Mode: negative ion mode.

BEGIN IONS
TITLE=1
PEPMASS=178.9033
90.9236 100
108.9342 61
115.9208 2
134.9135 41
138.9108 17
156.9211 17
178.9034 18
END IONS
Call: Likely inorganic or metal-containing ion. Retention time: 1468 s. CE 40.

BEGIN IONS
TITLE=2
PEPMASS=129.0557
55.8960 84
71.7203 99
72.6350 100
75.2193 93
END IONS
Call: Best ion formula, uncertain: C6H9O3-. A better scan would help confirm this. The spectrum may be mixed. Retention time: 1470 s. CE 40.

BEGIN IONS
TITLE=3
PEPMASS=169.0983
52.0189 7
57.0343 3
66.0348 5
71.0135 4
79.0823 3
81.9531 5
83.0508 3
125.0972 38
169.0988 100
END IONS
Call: Composition C8H13N2O2-; not identified further. Retention time: 1471 s. CE 40.

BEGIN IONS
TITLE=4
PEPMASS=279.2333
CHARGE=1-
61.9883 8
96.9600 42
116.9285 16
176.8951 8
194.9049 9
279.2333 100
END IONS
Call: Best ion formula, uncertain: C18H31O2-. Retention time: 1474 s. CE 40.

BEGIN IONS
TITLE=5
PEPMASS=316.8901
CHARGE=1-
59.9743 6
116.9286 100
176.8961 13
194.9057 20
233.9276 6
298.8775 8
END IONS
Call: Likely inorganic or metal-containing ion. Retention time: 1474 s. CE 40.

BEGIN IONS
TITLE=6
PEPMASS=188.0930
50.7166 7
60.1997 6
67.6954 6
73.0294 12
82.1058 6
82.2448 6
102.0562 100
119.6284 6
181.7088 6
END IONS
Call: Composition C8H14NO4-; not identified further. Likely class: Carboxylic acids and derivatives. Retention time: 1474 s. CE 40.
Assigned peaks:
73.0294 C3H5O2-
102.0562 C4H8NO2- (loss of C4H6O2)

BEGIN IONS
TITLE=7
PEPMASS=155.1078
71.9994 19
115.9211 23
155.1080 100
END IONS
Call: Composition C9H15O2-; not identified further. A better scan would help confirm this. The spectrum may be mixed. Retention time: 1475 s. CE 40.

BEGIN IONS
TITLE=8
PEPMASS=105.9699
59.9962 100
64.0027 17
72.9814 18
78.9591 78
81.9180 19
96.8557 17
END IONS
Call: Likely inorganic or metal-containing ion. The spectrum may be mixed. Retention time: 1477 s. CE 40.

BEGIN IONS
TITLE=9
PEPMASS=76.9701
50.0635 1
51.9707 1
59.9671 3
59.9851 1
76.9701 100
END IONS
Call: Likely inorganic or metal-containing ion. Retention time: 1477 s. CE 40.

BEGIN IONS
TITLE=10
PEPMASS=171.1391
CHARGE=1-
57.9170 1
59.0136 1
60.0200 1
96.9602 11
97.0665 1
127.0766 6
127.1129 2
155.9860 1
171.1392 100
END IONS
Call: C10H19O2-; most likely C10H20O2 as [M-H]-. No structure assigned. Retention time: 1479 s. CE 40.

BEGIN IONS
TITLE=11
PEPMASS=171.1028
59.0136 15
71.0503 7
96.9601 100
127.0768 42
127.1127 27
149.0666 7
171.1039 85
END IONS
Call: Best ion formula, uncertain: C9H15O3-. The spectrum may be mixed. Retention time: 1479 s. CE 40.

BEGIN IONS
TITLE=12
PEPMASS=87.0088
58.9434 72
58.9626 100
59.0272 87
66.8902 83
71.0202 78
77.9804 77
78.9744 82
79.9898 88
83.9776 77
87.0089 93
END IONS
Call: Best ion formula, uncertain: C3H3O3-. The spectrum may be mixed. Retention time: 1479 s. CE 40.

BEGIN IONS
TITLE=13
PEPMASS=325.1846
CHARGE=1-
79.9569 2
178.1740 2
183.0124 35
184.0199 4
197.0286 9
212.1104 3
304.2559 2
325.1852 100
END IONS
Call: [M-H]- of C18H30O3S; a weak lead is 4-dodecan-6-ylbenzenesulfonic acid, CCCCCCC(CCCCC)c1ccc(S(=O)(=O)O)cc1 or something close to it. Likely class: Benzene and substituted derivatives. Retention time: 1481 s. CE 40.
Assigned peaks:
183.0124 C8H7O3S-
184.0199 C8H8O3S-•
197.0286 C9H9O3S-
325.1852 C18H29O3S- precursor
Chance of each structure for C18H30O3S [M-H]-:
4-dodecan-3-ylbenzenesulfonic acid, CCCCCCCCCC(CC)c1ccc(S(=O)(=O)O)cc1, p=30%
4-dodecan-2-ylbenzenesulfonic acid, CCCCCCCCCCC(C)c1ccc(S(=O)(=O)O)cc1, p=9%
4-dodecan-6-ylbenzenesulfonic acid, CCCCCCC(CCCCC)c1ccc(S(=O)(=O)O)cc1, p=3%
4-(4,6,8-trimethylnonan-3-yl)benzenesulfonic acid, CCC(c1ccc(S(=O)(=O)O)cc1)C(C)CC(C)CC(C)C, p=3%
not listed, p=55%

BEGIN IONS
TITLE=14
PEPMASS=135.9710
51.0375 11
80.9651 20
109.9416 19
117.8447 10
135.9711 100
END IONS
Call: Best ion formula, uncertain: C2H2NO4S-. Retention time: 1482 s. CE 40.

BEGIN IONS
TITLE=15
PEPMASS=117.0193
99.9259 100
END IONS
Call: Best ion formula, uncertain: C4H5O4-. The spectrum may be mixed. Retention time: 1484 s. CE 40.

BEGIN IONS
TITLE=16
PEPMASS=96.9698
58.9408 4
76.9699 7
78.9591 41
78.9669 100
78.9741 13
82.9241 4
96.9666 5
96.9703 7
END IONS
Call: Likely inorganic or metal-containing ion. Retention time: 1485 s. CE 40.

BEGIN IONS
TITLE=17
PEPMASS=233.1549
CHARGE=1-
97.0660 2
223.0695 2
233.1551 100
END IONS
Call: Best ion formula, uncertain: C15H21O2-. A better scan would help confirm this. Retention time: 1485 s. CE 40.
Assigned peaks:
97.0660 C6H9O-
233.1551 C15H21O2- precursor

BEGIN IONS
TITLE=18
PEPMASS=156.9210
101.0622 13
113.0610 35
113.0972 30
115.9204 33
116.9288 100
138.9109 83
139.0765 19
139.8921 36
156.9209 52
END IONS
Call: Likely inorganic or metal-containing ion. The spectrum may be mixed. Retention time: 1486 s. CE 40.

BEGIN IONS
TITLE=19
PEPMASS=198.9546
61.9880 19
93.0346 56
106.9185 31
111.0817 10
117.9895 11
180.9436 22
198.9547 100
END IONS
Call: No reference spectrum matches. No formula scored well. Mass differences fit H2O to 180.9436. The spectrum may be mixed. Retention time: 1486 s. CE 40.

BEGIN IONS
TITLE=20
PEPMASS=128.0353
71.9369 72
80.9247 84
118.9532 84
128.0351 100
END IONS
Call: Best ion formula, uncertain: C5H6NO3-. Some main peaks are unassigned, so the spectrum may be mixed. Retention time: 1487 s. CE 40.

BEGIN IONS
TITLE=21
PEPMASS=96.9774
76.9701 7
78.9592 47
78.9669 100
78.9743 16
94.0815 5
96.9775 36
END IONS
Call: Likely inorganic or metal-containing ion. The spectrum may be mixed. Retention time: 1487 s. CE 40.

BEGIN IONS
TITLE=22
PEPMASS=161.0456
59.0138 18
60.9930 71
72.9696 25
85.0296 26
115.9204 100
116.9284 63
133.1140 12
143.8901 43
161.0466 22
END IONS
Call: Best ion formula, uncertain: C6H9O5-. The spectrum may be mixed. Retention time: 1487 s. CE 40.

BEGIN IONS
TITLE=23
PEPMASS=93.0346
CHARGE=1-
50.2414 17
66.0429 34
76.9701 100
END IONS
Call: Best ion formula, uncertain: C6H5O-. A better scan would help confirm this. Some main peaks are unassigned, so the spectrum may be mixed. Retention time: 1488 s. CE 40.

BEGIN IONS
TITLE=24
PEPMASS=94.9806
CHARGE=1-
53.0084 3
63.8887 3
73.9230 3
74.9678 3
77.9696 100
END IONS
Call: Likely inorganic or metal-containing ion. Retention time: 1489 s. CE 40.

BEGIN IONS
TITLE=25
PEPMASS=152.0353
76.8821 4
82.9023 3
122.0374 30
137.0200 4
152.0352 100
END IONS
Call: C7H6NO3-; most likely C7H7NO3 as [M-H]-. No structure assigned. Retention time: 1489 s. CE 40.

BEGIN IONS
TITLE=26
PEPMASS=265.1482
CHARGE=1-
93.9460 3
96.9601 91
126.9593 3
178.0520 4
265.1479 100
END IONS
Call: C12H25O4S-; most likely C12H26O4S as [M-H]-. No structure assigned. Retention time: 1489 s. CE 40.
Assigned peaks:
96.9601 HO4S-
265.1479 C12H25O4S- precursor
Chance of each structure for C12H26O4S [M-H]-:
Dodecyl sulfate, CCCCCCCCCCCCOS(=O)(=O)O, p=30%
not listed, p=70%

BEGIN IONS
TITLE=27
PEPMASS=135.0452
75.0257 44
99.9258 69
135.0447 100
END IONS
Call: Composition C8H7O2-; not identified further. A better scan would help confirm this. The spectrum may be mixed. Retention time: 1489 s. CE 40.

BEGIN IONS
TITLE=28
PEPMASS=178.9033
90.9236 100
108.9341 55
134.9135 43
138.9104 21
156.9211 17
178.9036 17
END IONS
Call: Likely inorganic or metal-containing ion. Retention time: 1490 s. CE 40.

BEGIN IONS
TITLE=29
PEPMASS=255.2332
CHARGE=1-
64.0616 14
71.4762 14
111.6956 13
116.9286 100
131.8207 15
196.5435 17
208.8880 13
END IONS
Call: Best ion formula, uncertain: C16H31O2-. Some main peaks are unassigned, so the spectrum may be mixed. Retention time: 1490 s. CE 40.

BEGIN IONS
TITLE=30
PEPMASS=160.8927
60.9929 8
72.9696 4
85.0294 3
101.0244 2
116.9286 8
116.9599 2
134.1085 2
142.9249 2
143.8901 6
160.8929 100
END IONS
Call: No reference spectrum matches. No formula scored well. The spectrum may be mixed. Retention time: 1490 s. CE 40.

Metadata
Mass spectrometer: Thermo Q Exactive HF-X Orbitrap
Method: negative ion data-dependent MS/MS
Run type: pooled QC
Sample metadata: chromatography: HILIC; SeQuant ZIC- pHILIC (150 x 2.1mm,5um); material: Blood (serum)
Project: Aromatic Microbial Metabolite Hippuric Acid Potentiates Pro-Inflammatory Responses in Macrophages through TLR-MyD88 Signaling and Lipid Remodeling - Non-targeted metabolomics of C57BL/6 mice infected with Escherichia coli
